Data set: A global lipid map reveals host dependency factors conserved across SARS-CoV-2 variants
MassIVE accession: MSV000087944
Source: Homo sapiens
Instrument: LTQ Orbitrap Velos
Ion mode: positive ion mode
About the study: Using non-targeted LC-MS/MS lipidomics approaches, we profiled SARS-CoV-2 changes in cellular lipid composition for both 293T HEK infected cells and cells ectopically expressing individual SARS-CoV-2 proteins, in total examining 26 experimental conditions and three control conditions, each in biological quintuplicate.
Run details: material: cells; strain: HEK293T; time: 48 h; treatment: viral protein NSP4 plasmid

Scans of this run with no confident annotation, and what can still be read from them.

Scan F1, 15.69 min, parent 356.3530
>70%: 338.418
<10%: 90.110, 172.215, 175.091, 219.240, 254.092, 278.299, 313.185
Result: Ion formula C22H46NO2+; adduct and structure open. Some main peaks are unassigned, so the spectrum may be mixed.

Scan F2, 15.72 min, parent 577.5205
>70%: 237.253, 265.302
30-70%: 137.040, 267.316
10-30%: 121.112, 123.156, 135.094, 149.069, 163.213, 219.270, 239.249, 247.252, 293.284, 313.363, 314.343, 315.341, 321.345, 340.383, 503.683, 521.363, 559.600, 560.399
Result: Tentative composition C37H69O4+. Some main peaks are unassigned, so the spectrum may be mixed.

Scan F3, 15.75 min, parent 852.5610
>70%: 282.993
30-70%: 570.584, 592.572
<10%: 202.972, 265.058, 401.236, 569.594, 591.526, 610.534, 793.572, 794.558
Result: Tentative composition C43H83NO13P+. This scan alone may not settle the call.

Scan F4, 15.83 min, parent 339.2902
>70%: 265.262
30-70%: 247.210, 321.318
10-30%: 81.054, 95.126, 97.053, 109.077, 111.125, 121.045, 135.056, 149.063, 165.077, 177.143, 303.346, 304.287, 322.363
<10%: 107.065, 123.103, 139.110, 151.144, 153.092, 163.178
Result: Ion formula C21H39O3+; adduct and structure open. This scan alone may not settle the call. Some main peaks are unassigned, so the spectrum may be mixed.

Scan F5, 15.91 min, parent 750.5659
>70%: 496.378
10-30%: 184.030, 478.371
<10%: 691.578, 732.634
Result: Ion C40H81NO9P+, likely [M+H]+ of C40H80NO9P; structure open. This scan alone may not settle the call.
Peaks:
184.030 C8H9O3P+•
496.378 C25H55NO6P+

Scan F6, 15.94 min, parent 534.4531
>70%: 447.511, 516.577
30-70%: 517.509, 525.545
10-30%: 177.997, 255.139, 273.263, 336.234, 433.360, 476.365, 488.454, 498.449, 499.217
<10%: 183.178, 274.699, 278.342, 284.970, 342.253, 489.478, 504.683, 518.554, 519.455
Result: Tentative composition C33H60NO4+. This scan alone may not settle the call. Some main peaks are unassigned, so the spectrum may be mixed.

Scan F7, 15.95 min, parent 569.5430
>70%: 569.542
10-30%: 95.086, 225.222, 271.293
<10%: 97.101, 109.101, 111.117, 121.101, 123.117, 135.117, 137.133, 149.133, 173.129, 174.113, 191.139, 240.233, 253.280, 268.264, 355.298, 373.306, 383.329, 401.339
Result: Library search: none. Formula: undetermined. By mass alone: 174.113 C8H16NO3+, 173.129 C8H17N2O2+, 149.133 C11H17+, 137.133 C10H17+, 135.117 C10H15+, 123.117 C9H15+, 121.101 C9H13+, 111.117 C8H15+, 109.101 C8H13+, 97.101 C7H13+, 95.086 C7H11+.

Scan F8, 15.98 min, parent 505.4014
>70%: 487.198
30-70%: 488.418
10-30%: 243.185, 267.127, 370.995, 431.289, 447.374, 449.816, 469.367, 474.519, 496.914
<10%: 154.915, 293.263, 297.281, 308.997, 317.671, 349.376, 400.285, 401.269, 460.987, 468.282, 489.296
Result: Tentative composition C30H53N2O4+. This scan alone may not settle the call. Some main peaks are unassigned, so the spectrum may be mixed.

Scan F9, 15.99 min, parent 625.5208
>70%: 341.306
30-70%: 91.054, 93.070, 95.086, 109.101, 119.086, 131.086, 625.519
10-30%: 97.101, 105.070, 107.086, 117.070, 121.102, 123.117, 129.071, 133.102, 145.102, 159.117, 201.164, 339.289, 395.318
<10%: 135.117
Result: Tentative composition C41H69O4+.
Peaks:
91.054 C7H7+
93.070 C7H9+
95.086 C7H11+
97.101 C7H13+
105.070 C8H9+
107.086 C8H11+
109.101 C8H13+
117.070 C9H9+
119.086 C9H11+
121.102 C9H13+
123.117 C9H15+
129.071 C10H9+
131.086 C10H11+
133.102 C10H13+
135.117 C10H15+
145.102 C11H13+
159.117 C12H15+
201.164 C15H21+
341.306 C21H41O3+
395.318 C24H43O4+
625.519 C41H69O4+ (precursor)

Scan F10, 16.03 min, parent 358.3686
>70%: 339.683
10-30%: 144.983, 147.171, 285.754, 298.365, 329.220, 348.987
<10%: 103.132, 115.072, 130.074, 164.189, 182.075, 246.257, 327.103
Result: Tentative composition C22H48NO2+.

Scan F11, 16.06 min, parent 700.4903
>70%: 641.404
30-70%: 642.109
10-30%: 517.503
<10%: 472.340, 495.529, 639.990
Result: Ion formula C36H72NNaO8P+; adduct and structure open. This scan alone may not settle the call.

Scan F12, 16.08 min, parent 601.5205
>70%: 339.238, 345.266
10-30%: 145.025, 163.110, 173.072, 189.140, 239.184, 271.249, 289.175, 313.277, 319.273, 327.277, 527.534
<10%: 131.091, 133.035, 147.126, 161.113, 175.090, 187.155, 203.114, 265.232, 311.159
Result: Ion formula C39H69O4+; adduct and structure open. This scan alone may not settle the call. Some main peaks are unassigned, so the spectrum may be mixed.

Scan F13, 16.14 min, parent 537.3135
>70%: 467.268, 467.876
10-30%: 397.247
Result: Tentative composition C33H46O4P+. This scan alone may not settle the call.

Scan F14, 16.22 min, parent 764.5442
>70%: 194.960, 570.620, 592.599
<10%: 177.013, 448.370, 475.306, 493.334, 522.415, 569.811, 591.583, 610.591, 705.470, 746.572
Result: Tentative composition C40H79NO10P+. This scan alone may not settle the call. Some main peaks are unassigned, so the spectrum may be mixed.

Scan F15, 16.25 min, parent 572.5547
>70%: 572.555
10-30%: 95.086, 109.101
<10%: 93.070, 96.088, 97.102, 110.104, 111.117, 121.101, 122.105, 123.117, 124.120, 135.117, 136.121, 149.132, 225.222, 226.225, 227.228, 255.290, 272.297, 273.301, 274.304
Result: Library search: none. Formula: undetermined. By mass alone: 149.132 C11H17+, 135.117 C10H15+, 123.117 C9H15+, 121.101 C9H13+, 111.117 C8H15+, 109.101 C8H13+, 97.102 C7H13+, 95.086 C7H11+, 93.070 C7H9+.

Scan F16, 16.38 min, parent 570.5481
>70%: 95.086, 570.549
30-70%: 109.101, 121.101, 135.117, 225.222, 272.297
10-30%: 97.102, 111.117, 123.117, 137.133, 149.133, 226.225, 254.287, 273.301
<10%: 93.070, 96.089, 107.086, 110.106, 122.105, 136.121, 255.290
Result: Tentative composition C35H72NO4+. This scan alone may not settle the call.
Peaks:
93.070 C7H9+
95.086 C7H11+
97.102 C7H13+
107.086 C8H11+
109.101 C8H13+
111.117 C8H15+
121.101 C9H13+
123.117 C9H15+
135.117 C10H15+
137.133 C10H17+
149.133 C11H17+
225.222 C15H29O+
570.549 C35H72NO4+ (precursor)

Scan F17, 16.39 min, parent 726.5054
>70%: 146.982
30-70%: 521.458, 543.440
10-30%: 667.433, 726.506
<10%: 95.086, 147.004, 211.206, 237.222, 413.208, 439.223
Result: Ion C38H74NNaO8P+, likely [M+Na]+ of C38H74NO8P; structure open.
Peaks:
146.982 C2H5NaO4P+
521.458 C33H61O4+
543.440 C33H60NaO4+
667.433 C35H65NaO8P+
726.506 C38H74NNaO8P+ (precursor)

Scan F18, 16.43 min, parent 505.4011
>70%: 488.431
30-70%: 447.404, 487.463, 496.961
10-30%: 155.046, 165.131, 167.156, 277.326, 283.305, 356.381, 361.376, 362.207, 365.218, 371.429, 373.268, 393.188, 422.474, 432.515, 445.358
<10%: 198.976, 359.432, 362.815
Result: Tentative composition C30H53N2O4+. This scan alone may not settle the call. Some main peaks are unassigned, so the spectrum may be mixed.

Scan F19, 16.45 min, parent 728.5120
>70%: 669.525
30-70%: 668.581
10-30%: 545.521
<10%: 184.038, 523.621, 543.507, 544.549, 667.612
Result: Tentative composition C38H74NNaO8P+. The selected precursor is its M+2 isotope peak.

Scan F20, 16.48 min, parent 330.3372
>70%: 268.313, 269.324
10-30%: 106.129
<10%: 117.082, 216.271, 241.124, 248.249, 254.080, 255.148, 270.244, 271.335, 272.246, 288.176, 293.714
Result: Tentative composition C20H44NO2+. Some main peaks are unassigned, so the spectrum may be mixed.

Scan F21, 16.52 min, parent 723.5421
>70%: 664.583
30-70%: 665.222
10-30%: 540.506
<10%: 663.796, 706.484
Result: Ion formula C39H77N2NaO6P+; adduct and structure open. This scan alone may not settle the call. Some main peaks are unassigned, so the spectrum may be mixed.

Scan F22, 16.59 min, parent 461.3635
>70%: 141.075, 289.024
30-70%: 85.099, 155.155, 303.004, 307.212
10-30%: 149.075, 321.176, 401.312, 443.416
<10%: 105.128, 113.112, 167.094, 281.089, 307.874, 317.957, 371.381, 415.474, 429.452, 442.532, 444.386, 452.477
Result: Ion formula C29H49O4+; adduct and structure open. This scan alone may not settle the call. Some main peaks are unassigned, so the spectrum may be mixed.
